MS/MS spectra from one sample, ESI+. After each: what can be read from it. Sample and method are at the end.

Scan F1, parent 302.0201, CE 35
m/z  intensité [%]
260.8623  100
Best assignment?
Likely inorganic or metal-containing ion. A better scan would help confirm this. tR 21.0 min.

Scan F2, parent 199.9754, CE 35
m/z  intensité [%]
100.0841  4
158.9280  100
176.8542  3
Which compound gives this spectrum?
Likely inorganic or metal-containing ion. The spectrum may be mixed. tR 21.3 min.

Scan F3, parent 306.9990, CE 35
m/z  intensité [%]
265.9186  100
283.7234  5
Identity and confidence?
Likely inorganic or metal-containing ion. tR 21.0 min.

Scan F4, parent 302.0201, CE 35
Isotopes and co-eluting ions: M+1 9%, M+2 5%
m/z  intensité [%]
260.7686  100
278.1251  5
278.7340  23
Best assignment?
Likely inorganic or metal-containing ion. tR 21.4 min.

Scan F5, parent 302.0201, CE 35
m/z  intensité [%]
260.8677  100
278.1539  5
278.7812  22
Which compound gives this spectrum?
Likely inorganic or metal-containing ion. tR 21.5 min.

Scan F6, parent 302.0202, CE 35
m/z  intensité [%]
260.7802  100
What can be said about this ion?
Likely inorganic or metal-containing ion. A better scan would help confirm this. tR 21.4 min.

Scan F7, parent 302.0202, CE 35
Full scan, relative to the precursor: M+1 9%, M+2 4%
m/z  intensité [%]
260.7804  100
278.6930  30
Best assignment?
Likely inorganic or metal-containing ion. tR 21.1 min.

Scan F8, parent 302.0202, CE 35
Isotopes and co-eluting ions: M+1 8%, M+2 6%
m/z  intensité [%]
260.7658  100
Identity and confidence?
Likely inorganic or metal-containing ion. tR 21.2 min.

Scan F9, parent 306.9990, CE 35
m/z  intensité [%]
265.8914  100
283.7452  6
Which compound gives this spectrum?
Likely inorganic or metal-containing ion. tR 21.1 min.

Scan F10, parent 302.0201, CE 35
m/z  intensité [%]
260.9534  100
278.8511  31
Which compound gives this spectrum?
Likely inorganic or metal-containing ion. tR 21.0 min.

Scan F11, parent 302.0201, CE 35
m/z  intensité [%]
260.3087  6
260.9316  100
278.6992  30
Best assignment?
Likely inorganic or metal-containing ion. tR 21.1 min.

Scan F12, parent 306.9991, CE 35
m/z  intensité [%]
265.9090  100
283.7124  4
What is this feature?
Likely inorganic or metal-containing ion. tR 21.0 min.

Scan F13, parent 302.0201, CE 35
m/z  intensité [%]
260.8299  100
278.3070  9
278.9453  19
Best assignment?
Likely inorganic or metal-containing ion. tR 20.9 min.

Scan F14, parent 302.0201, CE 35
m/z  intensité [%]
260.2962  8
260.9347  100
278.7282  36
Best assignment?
Likely inorganic or metal-containing ion. tR 21.5 min.

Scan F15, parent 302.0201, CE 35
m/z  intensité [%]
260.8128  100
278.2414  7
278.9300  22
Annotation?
Likely inorganic or metal-containing ion. A better scan would help confirm this. tR 21.3 min.

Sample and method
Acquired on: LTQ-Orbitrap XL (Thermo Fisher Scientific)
This injection: a blank or control run
Study: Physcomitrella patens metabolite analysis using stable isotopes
